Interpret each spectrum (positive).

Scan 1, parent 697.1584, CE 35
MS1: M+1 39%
287.1069/100 (C20H15O2+)|329.1227/8 (C15H21O8+)
395.3434/2|431.3194/1
449.1312/54|499.2402/2
517.2214/6|535.1481/19
678.5261/1|679.3210/1
Result: Best ion formula, uncertain: C30H33O19+. A better scan would help confirm this. Eluted at 37.5 min.

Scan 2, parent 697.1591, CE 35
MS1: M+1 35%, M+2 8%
287.0768/100 (C12H15O8+)|288.1669/27
328.9903/7|330.0753/3
449.1282/53 (C18H25O13+)|450.2084/22
517.2516/5|535.1779/23
536.0785/7|679.2795/5
Result: [M+H]+ of C30H32O19; probably Kaempferol 3-(6''-malonylglucoside)-7-glucoside, O=C(O)CC(=O)OCC1OC(Oc2c(-c3ccc(O)cc3)oc3cc(OC4OC(CO)C(O)C(O)C4O)cc(O)c3c2=O)C(O)C(O)C1O or a near isomer. A better scan would help confirm this. Eluted at 37.7 min.
Chance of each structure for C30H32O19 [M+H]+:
  Kaempferol 3-(6''-malonylglucoside)-7-glucoside, O=C(O)CC(=O)OCC1OC(Oc2c(-c3ccc(O)cc3)oc3cc(OC4OC(CO)C(O)C(O)C4O)cc(O)c3c2=O)C(O)C(O)C1O 0.14
  not listed 0.86

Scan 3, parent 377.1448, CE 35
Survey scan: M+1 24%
243.0729/100 (C8H11N4O5+ (C9H10O lost))|317.2654/3
334.2867/1|359.1559/18
Result: [M+H]+ of C17H20N4O6; best candidate, uncertain: Riboflavin, Cc1cc2nc3c(=O)[nH]c(=O)nc-3n(CC(O)C(O)C(O)CO)c2cc1C. A better scan would help confirm this. Eluted at 38.0 min.
Chance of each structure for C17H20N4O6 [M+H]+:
  Riboflavin, Cc1cc2nc3c(=O)[nH]c(=O)nc-3n(CC(O)C(O)C(O)CO)c2cc1C 0.60
  not listed 0.40

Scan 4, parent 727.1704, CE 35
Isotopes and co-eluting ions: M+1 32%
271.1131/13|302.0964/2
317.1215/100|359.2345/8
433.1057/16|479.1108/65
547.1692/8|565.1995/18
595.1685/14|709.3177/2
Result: Formula candidates: C25H36N4O19P+ (score 0.18, explains 93%). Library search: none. Eluted at 38.0 min.

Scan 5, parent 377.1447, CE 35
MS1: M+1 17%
243.0632/100 (C12H9N3O3+•)|334.2238/1
359.1838/16
Result: [M+H]+ of C17H20N4O6; best candidate, uncertain: Riboflavin, Cc1cc2nc3c(=O)[nH]c(=O)nc-3n(CC(O)C(O)C(O)CO)c2cc1C. A better scan would help confirm this. Eluted at 38.0 min.
Chance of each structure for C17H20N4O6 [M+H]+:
  Riboflavin, Cc1cc2nc3c(=O)[nH]c(=O)nc-3n(CC(O)C(O)C(O)CO)c2cc1C 0.60
  not listed 0.40

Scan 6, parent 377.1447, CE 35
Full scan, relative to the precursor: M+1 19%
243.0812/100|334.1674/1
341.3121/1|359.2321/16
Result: Best ion formula, uncertain: C17H21N4O6+. A better scan would help confirm this. Eluted at 38.0 min.

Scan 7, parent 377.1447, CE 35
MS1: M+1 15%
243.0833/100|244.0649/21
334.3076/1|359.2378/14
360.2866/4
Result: Best ion formula, uncertain: C17H21N4O6+. A better scan would help confirm this. Eluted at 38.1 min.

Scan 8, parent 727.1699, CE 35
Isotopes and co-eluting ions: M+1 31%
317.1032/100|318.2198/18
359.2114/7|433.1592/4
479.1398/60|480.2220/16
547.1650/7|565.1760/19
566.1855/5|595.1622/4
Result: Formula candidates: C25H36N4O19P+ (score 0.14, explains 86%). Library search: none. Eluted at 38.1 min.

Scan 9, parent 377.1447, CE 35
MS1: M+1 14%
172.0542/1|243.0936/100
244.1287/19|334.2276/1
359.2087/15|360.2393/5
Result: [M+H]+ of C17H20N4O6; best candidate, uncertain: Riboflavin, Cc1cc2nc3c(=O)[nH]c(=O)nc-3n(CC(O)C(O)C(O)CO)c2cc1C. Much of the strong signal is not assigned to this ion. Eluted at 38.1 min.

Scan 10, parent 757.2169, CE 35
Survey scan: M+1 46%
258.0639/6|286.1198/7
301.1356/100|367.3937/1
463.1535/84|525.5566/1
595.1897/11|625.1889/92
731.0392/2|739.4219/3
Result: Formula candidates: C27H42N4O19P+ (score 0.14, explains 80%). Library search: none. Eluted at 38.3 min.

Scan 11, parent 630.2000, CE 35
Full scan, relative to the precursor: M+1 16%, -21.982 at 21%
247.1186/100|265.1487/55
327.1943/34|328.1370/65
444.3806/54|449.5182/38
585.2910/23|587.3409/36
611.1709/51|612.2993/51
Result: Formula candidates: C19H40N3O18S+ (score 0.16, explains 36%). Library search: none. Eluted at 38.5 min.

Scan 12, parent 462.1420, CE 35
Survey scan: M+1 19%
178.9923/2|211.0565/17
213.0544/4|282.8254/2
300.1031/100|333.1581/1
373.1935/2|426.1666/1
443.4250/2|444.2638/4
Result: Formula candidates: C21H25N3O7P+ (score 0.23, explains 71%). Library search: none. Eluted at 38.6 min.

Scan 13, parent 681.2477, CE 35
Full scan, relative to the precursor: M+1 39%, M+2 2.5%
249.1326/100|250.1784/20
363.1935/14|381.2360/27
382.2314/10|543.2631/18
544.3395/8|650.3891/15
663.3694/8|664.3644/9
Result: Formula candidates: C35H41N2O10S+ (score 0.25, explains 61%). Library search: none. Eluted at 38.7 min.

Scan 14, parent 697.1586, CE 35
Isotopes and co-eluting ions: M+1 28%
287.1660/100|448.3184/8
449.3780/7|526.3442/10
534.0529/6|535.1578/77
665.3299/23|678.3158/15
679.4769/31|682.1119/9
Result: Best ion formula, uncertain: C30H33O19+. A better scan would help confirm this. Eluted at 38.7 min.

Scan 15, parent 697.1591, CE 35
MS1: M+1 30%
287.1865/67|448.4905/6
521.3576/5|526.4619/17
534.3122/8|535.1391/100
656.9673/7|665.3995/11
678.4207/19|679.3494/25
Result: Best ion formula, uncertain: C30H33O19+. A better scan would help confirm this. Much of the strong signal is not assigned to this ion. Eluted at 38.7 min.

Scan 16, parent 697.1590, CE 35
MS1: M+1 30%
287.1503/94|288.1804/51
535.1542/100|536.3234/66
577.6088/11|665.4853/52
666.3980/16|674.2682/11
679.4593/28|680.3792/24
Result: Best ion formula, uncertain: C30H33O19+. A better scan would help confirm this. Much of the strong signal is not assigned to this ion. Eluted at 38.8 min.

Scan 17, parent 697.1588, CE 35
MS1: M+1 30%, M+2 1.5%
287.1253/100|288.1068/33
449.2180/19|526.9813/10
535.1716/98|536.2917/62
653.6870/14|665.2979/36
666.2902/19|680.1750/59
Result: Best ion formula, uncertain: C30H33O19+. A better scan would help confirm this. Much of the strong signal is not assigned to this ion. Eluted at 38.8 min.

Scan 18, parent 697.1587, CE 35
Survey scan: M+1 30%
287.0612/84 (C8H15O11+)|288.0185/23
521.5054/21|535.0909/100 (C20H23O17+ (C10H10O2 lost))
536.2880/50|565.1536/22 (C26H29O14+ (C4H4O5 lost))
665.4568/18|666.3962/14
679.1859/18|680.3116/35
Result: Best ion formula, uncertain: C30H33O19+. A better scan would help confirm this. Eluted at 38.8 min.

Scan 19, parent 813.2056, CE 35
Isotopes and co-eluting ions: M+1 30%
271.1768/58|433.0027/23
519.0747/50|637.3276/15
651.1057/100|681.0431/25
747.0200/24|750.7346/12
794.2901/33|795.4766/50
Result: Best ion formula, uncertain: C33H42NaO22+. Much of the strong signal is not assigned to this ion. Eluted at 38.8 min.

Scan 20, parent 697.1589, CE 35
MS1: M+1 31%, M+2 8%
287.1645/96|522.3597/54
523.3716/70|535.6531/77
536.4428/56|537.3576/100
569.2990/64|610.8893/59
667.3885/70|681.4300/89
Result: Best ion formula, uncertain: C30H33O19+. A better scan would help confirm this. Much of the strong signal is not assigned to this ion. Eluted at 38.9 min.

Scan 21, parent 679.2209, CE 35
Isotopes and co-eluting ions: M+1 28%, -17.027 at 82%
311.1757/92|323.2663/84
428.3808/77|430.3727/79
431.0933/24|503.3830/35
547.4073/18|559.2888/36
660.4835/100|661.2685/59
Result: Best ion formula, uncertain: C30H40NaO16+. A better scan would help confirm this. Much of the strong signal is not assigned to this ion. Eluted at 39.1 min.

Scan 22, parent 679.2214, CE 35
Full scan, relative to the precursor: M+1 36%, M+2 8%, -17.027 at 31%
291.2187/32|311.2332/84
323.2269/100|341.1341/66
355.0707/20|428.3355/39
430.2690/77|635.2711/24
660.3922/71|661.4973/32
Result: Best ion formula, uncertain: C30H40NaO16+. Much of the strong signal is not assigned to this ion. Eluted at 39.1 min.

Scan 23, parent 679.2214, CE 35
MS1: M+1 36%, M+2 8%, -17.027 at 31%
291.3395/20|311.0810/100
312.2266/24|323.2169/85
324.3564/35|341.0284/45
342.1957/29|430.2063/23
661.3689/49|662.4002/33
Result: Best ion formula, uncertain: C30H40NaO16+. A better scan would help confirm this. Much of the strong signal is not assigned to this ion. Eluted at 39.1 min.

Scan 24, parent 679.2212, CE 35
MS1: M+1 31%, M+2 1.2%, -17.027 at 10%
251.2107/14|291.3074/18
311.2140/56|323.1633/100
341.1390/21 (C20H21O5+)|355.1472/14
428.3434/14|430.1466/34
660.4232/16|661.4007/15
Result: Best ion formula, uncertain: C30H40NaO16+. A better scan would help confirm this. Eluted at 39.1 min.

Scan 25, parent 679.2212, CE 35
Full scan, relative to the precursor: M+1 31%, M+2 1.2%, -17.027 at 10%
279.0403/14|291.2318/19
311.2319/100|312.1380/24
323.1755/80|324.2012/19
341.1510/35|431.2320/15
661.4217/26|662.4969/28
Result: Best ion formula, uncertain: C30H40NaO16+. A better scan would help confirm this. Eluted at 39.1 min.

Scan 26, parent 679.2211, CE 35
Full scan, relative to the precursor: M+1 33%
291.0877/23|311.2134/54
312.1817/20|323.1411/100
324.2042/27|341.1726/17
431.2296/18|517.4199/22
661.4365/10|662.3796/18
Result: Best ion formula, uncertain: C30H40NaO16+. A better scan would help confirm this. Eluted at 39.1 min.

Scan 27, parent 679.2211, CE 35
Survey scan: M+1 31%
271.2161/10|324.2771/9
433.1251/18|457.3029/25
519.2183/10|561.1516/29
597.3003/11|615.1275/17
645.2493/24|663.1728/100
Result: Best ion formula, uncertain: C30H40NaO16+. A better scan would help confirm this. Much of the strong signal is not assigned to this ion. Eluted at 39.2 min.

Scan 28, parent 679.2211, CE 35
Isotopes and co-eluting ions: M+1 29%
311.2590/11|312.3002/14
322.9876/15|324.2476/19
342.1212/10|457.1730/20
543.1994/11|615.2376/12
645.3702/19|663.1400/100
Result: Best ion formula, uncertain: C30H40NaO16+. A better scan would help confirm this. Much of the strong signal is not assigned to this ion. Eluted at 39.2 min.

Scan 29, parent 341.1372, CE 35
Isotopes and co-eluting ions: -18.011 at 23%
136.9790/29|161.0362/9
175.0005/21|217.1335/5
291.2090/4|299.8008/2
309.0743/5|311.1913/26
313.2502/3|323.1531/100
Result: Best ion formula, uncertain: C20H21O5+. A better scan would help confirm this. Much of the strong signal is not assigned to this ion. Eluted at 39.2 min.

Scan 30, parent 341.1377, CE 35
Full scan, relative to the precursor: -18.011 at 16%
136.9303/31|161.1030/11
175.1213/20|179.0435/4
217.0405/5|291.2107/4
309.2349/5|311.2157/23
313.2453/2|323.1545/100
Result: Best ion formula, uncertain: C20H21O5+. A better scan would help confirm this. Much of the strong signal is not assigned to this ion. Eluted at 39.2 min.

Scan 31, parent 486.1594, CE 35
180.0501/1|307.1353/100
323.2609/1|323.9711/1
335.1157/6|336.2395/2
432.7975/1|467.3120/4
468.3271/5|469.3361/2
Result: Formula candidates: C25H28NO7S+ (score 0.09, explains 57%). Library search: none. Eluted at 39.3 min.

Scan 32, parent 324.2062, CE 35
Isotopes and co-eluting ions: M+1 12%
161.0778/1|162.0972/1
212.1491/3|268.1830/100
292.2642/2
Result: Formula candidates: C20H26N3O+ (score 0.21, explains 65%). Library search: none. Eluted at 39.3 min.

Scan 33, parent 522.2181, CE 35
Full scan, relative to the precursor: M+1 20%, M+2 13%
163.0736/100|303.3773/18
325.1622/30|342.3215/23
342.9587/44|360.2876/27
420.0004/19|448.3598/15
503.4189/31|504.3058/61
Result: Best ion formula, uncertain: C22H36NO13+. Much of the strong signal is not assigned to this ion. Eluted at 39.5 min.

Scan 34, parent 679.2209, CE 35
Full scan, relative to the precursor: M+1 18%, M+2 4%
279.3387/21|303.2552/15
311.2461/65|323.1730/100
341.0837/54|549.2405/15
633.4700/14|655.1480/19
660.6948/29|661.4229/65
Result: Best ion formula, uncertain: C30H40NaO16+. A better scan would help confirm this. Much of the strong signal is not assigned to this ion. Eluted at 39.7 min.

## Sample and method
Listed for the study as a whole: Petroselinum crispum, blank sample
Acquired on: LTQ-FT (Thermo Fisher Scientific)
Run details: organism: Petroselinum crispum; treatment: cultivation shelf grown; cultivar: Paramount
Data set: LC-MS analysis of parsley
